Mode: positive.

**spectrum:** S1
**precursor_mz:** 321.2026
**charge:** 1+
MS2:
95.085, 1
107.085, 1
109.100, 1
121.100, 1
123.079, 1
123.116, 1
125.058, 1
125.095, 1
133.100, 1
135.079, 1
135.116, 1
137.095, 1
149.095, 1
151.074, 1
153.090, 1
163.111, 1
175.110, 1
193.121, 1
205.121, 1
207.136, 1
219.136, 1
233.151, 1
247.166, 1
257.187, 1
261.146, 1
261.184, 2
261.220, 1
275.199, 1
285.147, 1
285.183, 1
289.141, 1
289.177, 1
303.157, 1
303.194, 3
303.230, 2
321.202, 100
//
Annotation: Mass differences fit CH4O to 289.177, CH2O2 + H2O to 257.187. By mass alone: 135.116 C10H15+, 123.116 C9H15+, 121.100 C9H13+, 109.100 C8H13+, 107.085 C8H11+, 95.085 C7H11+. No formula scored well. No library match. RT = 531 s

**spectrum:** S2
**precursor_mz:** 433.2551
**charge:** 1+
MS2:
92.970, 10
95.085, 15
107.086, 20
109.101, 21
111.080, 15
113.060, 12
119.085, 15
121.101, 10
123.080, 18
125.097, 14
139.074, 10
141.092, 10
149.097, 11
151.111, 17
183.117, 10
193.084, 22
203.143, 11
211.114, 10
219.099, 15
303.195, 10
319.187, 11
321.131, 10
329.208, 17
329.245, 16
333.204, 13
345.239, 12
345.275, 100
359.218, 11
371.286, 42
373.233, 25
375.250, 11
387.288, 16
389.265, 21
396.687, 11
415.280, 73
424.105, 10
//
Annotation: Mass differences fit CO2 to 389.265, C2H4O2 to 373.233. By mass alone: 151.111 C10H15O+, 123.080 C8H11O+, 121.101 C9H13+, 119.085 C9H11+, 113.060 C6H9O2+, 111.080 C7H11O+, 109.101 C8H13+, 107.086 C8H11+, 95.085 C7H11+. No formula scored well. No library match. RT = 571 s

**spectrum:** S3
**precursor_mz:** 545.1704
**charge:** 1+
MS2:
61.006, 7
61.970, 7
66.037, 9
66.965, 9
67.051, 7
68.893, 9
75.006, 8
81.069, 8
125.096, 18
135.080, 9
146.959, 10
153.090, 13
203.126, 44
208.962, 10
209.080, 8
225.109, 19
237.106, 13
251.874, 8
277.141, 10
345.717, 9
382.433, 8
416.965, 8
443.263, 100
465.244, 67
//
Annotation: By mass alone: 125.096 C8H13O+, 81.069 C6H9+. No formula scored well. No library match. RT = 599 s

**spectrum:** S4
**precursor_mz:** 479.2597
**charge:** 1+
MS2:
83.049, 4 [C5H7O+]
109.101, 5 [C8H13+]
121.101, 5 [C9H13+]
169.048, 4 [C8H9O4+]
179.070, 4 [C10H11O3+]
193.084, 5 [C11H13O3+]
195.062, 5 [C8H12NaO4+]
195.101, 5 [C11H15O3+]
209.079, 4 [C11H13O4+]
221.116, 4 [C13H17O3+]
223.094, 5
235.094, 3 [C13H15O4+]
235.131, 5 [C14H19O3+]
237.111, 5 [C13H17O4+]
247.130, 3 [C13H20NaO3+]
249.111, 5 [C14H17O4+]
253.103, 4 [C11H18NaO5+]
265.104, 4 [C12H18NaO5+]
277.177, 4
281.099, 4 [C12H18NaO6+]
281.137, 4 [C15H21O5+]
293.139, 4 [C16H21O5+]
305.172, 4
307.152, 4
321.205, 4 [C19H29O4+]
337.166, 3
343.137, 4
347.218, 3 [C19H32NaO4+]
375.213, 8
375.251, 6 [C23H35O4+]
377.193, 4
402.056, 10
419.241, 4 [C24H35O6+ (H5NaO2 lost)]
443.240, 4
447.195, 4
479.261, 100 [C24H40NaO8+ (precursor)]
//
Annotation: Tentative composition C24H40NaO8+. (p = 0.63). RT = 532 s

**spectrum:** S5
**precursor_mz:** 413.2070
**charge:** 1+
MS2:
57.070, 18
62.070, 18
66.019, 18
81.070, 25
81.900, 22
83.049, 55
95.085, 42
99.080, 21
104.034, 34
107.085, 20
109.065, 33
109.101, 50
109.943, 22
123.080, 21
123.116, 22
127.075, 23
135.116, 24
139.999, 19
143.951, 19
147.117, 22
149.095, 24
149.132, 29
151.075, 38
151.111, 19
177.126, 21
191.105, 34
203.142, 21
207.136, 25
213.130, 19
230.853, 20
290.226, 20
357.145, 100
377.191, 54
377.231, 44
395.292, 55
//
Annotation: Mass differences fit HCl to 377.231, C4H8 to 357.145. By mass alone: 151.111 C10H15O+, 149.132 C11H17+, 149.095 C10H13O+, 147.117 C11H15+, 135.116 C10H15+, 127.075 C7H11O2+, 123.116 C9H15+, 123.080 C8H11O+, 109.101 C8H13+, 109.065 C7H9O+, 107.085 C8H11+, 104.034 C3H6NO3+, 99.080 C6H11O+, 95.085 C7H11+, 83.049 C5H7O+, 81.070 C6H9+, 57.070 C4H9+. No formula scored well. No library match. RT = 577 s

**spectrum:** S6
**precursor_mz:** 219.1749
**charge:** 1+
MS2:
107.085, 1 [C8H11+]
119.085, 1 [C9H11+]
121.100, 1 [C9H13+ (C6H10O lost)]
131.085, 1 [C10H11+ (C5H12O lost)]
135.080, 1 [C9H11O+ (C6H12 lost)]
135.117, 1 [C10H15+ (C5H8O lost)]
145.101, 1 [C11H13+ (C4H10O lost)]
149.059, 1
149.095, 1 [C10H13O+ (C5H10 lost)]
149.132, 1 [C11H17+ (C4H6O lost)]
159.080, 1
159.116, 2 [C12H15+ (C3H8O lost)]
161.095, 1 [C11H13O+ (C4H10 lost)]
163.074, 1
163.110, 1 [C11H15O+ (C4H8 lost)]
163.147, 1 [C12H19+ (C3H4O lost)]
173.095, 1
173.132, 1 [C13H17+ (C2H6O lost)]
177.090, 2
177.127, 1 [C12H17O+ (C3H6 lost)]
177.163, 1 [C13H21+ (C2H2O lost)]
191.107, 1
191.143, 1 [C13H19O+ (C2H4 lost)]
201.090, 1
201.127, 2
201.163, 2 [C15H21+ (H2O lost)]
203.142, 2 [C14H19O+ (CH4 lost)]
219.173, 100 [C15H23O+ (precursor)]
//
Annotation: Composition C15H23O+; not identified further. A better scan would help confirm this. (p = 0.96). RT = 585 s

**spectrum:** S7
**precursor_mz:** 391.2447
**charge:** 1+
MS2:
81.070, 2 [C6H9+]
85.064, 2 [C5H9O+]
95.085, 3 [C7H11+]
105.069, 2 [C8H9+]
109.101, 3 [C8H13+]
121.101, 3 [C9H13+]
123.041, 3 [C5H8NaO2+]
123.080, 2 [C8H11O+]
123.117, 2 [C9H15+]
133.101, 1 [C10H13+]
137.095, 2 [C9H13O+]
149.022, 7 [C8H5O3+]
149.096, 2 [C10H13O+]
149.132, 2 [C11H17+]
153.090, 2 [C9H13O2+]
163.147, 1 [C12H19+]
165.089, 2 [C8H14NaO2+]
173.095, 2 [C12H13O+]
175.111, 2 [C12H15O+]
203.106, 2 [C13H15O2+]
221.116, 2 [C13H17O3+]
273.180, 2 [C16H26NaO2+]
287.199, 2 [C19H27O2+]
291.192, 2 [C16H28NaO3+]
316.997, 2
331.188, 2 [C18H28NaO4+ (C3H8O lost)]
331.225, 2 [C21H31O3+ (H5NaO2 lost)]
355.187, 2
355.224, 1
355.261, 2
359.181, 1
359.219, 2 [C20H32NaO4+ (CH4O lost)]
373.234, 2 [C21H34NaO4+ (H2O lost)]
373.273, 2
384.001, 2
391.244, 100 [C21H36NaO5+ (precursor)]
//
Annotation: Tentative composition C21H36NaO5+. (p = 0.84). RT = 564 s

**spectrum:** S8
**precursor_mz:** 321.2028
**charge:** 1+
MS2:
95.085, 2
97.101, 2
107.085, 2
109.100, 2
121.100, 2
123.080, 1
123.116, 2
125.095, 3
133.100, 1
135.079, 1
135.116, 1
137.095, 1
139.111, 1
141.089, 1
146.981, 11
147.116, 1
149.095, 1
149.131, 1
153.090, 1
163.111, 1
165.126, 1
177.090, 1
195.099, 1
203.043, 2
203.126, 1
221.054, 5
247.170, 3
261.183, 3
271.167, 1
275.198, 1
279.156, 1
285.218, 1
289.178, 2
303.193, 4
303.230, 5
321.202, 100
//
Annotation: Mass differences fit C3H6 to 279.156, CH2O2 to 275.198. By mass alone: 149.131 C11H17+, 135.116 C10H15+, 123.116 C9H15+, 123.080 C8H11O+, 121.100 C9H13+, 109.100 C8H13+, 107.085 C8H11+, 97.101 C7H13+, 95.085 C7H11+. No formula scored well. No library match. RT = 554 s

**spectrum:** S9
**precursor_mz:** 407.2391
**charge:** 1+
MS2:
95.085, 4 [C7H11+]
121.100, 2 [C9H13+]
125.095, 2 [C8H13O+]
133.100, 2 [C10H13+]
139.074, 2 [C8H11O2+]
149.095, 3 [C10H13O+]
165.090, 2 [C10H13O2+]
179.067, 2 [C8H12NaO3+]
181.085, 2 [C10H13O3+]
181.121, 2 [C11H17O2+]
191.105, 2
193.082, 3 [C9H14NaO3+]
193.121, 2 [C12H17O2+]
195.064, 2 [C10H11O4+]
205.118, 2 [C11H18NaO2+]
207.098, 3 [C10H16NaO3+]
209.115, 2 [C10H18NaO3+]
221.115, 3 [C11H18NaO3+]
223.131, 2 [C11H20NaO3+]
235.129, 4 [C12H20NaO3+]
237.109, 2 [C11H18NaO4+]
251.123, 2
263.124, 2 [C13H20NaO4+]
265.140, 3 [C13H22NaO4+]
291.189, 2
293.173, 2 [C17H25O4+]
303.191, 5 [C17H28NaO3+]
303.226, 2
307.186, 2 [C16H28NaO4+]
319.186, 3 [C17H28NaO4+ (C4H8O2 lost)]
345.276, 4
347.180, 2 [C18H28NaO5+ (C3H8O lost)]
347.217, 6 [C19H32NaO4+ (C2H4O2 lost)]
371.181, 2
375.213, 3 [C20H32NaO5+ (CH4O lost)]
407.237, 100 [C21H36NaO6+ (precursor)]
//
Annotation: Tentative composition C21H36NaO6+. (p = 0.84). RT = 538 s

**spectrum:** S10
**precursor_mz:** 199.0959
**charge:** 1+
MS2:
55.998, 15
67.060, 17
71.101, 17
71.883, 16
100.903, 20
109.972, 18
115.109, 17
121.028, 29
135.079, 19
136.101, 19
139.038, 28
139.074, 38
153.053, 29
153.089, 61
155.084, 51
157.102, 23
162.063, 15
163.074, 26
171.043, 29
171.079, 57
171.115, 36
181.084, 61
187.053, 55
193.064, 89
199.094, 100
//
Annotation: Composition C10H15O4+; not identified further. This ion alone may not settle the call. RT = 959 s

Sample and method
Source given for the study: environmental samples
MS platform: LTQ Orbitrap Elite
Sample metadata: material: sea spray aerosol on filter
Data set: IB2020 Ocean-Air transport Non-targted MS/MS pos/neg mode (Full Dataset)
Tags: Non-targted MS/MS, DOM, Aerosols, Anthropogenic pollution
